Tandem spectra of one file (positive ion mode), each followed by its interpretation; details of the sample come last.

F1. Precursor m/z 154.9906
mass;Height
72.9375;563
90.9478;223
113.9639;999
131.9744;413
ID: Reads as inorganic or metal-containing ion. Estimated probability 0.80. RT 0.1 min.

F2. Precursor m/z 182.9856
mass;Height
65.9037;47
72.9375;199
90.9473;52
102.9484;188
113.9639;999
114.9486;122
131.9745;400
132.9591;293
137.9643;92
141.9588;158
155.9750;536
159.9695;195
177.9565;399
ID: Reads as inorganic or metal-containing ion. Estimated probability 0.80. RT 0.2 min.

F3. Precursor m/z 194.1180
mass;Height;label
58.0657;190;C3H8N+
107.0493;31;C7H7O+ loss of C4H9NO
135.0443;577;C8H7O2+ loss of C3H9N
170.9140;27;
188.9247;67;
194.1179;999;C11H16NO2+ precursor
ID: Ion C11H16NO2+, likely [M+H]+ of C11H15NO2; structure open. This scan alone may not settle the call. Estimated probability 0.88. RT 0.2 min.
Ranked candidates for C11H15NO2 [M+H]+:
- 1,3-Benzodioxolylbutanamine, CCC(N)Cc1ccc2c(c1)OCO2: 0.11
- 3-[[ethyl(methyl)amino]methyl]benzoic acid, CCN(C)Cc1cccc(C(=O)O)c1: 0.04
- CNC(C)Cc1cccc(C(=O)O)c1 (in silico): 0.03
- something else: 0.82

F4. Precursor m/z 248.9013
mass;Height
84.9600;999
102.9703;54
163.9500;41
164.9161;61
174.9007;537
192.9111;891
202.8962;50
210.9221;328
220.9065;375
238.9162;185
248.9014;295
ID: Reads as inorganic or metal-containing ion. Estimated probability 0.80. RT 0.2 min.

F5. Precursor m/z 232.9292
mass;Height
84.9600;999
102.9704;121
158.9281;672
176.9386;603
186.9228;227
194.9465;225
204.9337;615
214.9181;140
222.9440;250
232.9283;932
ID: Reads as inorganic or metal-containing ion. Estimated probability 0.80. RT 0.2 min.

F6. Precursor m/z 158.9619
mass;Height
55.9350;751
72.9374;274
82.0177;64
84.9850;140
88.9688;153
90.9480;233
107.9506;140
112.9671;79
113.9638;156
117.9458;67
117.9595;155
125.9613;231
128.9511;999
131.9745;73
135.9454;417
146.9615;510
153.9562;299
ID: Reads as inorganic or metal-containing ion. Estimated probability 0.80. RT 0.2 min.

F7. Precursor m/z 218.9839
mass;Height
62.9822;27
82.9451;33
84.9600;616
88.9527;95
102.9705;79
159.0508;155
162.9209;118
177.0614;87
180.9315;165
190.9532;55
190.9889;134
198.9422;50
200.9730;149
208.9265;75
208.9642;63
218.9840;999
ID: Reads as inorganic or metal-containing ion. Estimated probability 0.80. RT 0.2 min.

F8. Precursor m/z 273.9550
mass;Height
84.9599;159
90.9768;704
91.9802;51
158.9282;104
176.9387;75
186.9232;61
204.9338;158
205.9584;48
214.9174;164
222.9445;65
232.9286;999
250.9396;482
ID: Reads as inorganic or metal-containing ion. Estimated probability 0.80. RT 0.2 min.

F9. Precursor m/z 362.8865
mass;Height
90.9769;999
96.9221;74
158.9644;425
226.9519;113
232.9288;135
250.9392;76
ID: Reads as inorganic or metal-containing ion. Estimated probability 0.80. RT 0.2 min.

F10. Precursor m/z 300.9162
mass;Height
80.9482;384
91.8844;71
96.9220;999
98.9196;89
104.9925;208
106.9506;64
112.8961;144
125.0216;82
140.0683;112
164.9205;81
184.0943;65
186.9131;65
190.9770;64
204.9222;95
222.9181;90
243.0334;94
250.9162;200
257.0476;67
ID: Reads as inorganic or metal-containing ion. Estimated probability 0.80. RT 0.2 min.

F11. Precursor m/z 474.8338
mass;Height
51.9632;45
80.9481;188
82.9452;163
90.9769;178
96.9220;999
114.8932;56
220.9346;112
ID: Reads as inorganic or metal-containing ion. Estimated probability 0.80. RT 0.2 min.

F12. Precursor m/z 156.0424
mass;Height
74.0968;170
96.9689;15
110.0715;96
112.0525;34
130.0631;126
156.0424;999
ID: Precursor loses CO2 to 112.0525. No confident formula. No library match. RT 0.3 min.

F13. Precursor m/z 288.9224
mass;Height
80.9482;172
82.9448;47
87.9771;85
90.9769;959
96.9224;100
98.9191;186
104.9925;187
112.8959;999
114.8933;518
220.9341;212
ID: Reads as inorganic or metal-containing ion. Estimated probability 0.80. RT 0.3 min.

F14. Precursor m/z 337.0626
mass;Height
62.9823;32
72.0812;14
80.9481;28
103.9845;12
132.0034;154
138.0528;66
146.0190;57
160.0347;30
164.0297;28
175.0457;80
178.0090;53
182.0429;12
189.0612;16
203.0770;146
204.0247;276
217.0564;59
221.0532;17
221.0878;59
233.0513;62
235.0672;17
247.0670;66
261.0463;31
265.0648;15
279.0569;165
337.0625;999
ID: Fragments with one fitting formula: 72.0812 C4H10N+. Candidate ion formulas, none certain: C9H13N4O10+ (93% of fragment height). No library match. RT 0.3 min.

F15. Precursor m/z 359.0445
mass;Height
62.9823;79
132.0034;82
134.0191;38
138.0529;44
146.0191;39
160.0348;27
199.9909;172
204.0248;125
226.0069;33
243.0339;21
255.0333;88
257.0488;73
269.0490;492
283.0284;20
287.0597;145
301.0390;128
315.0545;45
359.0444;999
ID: Candidate ion formulas, none certain: C15H11N4O5S+ (95% of fragment height). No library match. RT 0.3 min.

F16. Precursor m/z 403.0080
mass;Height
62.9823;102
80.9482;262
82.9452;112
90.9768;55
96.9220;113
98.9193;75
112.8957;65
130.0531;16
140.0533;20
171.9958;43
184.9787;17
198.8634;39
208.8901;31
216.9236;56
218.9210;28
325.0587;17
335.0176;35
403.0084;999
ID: Reads as inorganic or metal-containing ion. Estimated probability 0.80. RT 0.3 min.

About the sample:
Organism: Homo sapiens
Instrument: Q Exactive
Study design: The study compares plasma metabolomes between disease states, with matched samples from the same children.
Sample metadata: clinical group: convalescent (healthy); extract: methanol-water 4:1; method: C18 reverse phase, positive mode, Q Exactive; material: blood plasma
Dataset: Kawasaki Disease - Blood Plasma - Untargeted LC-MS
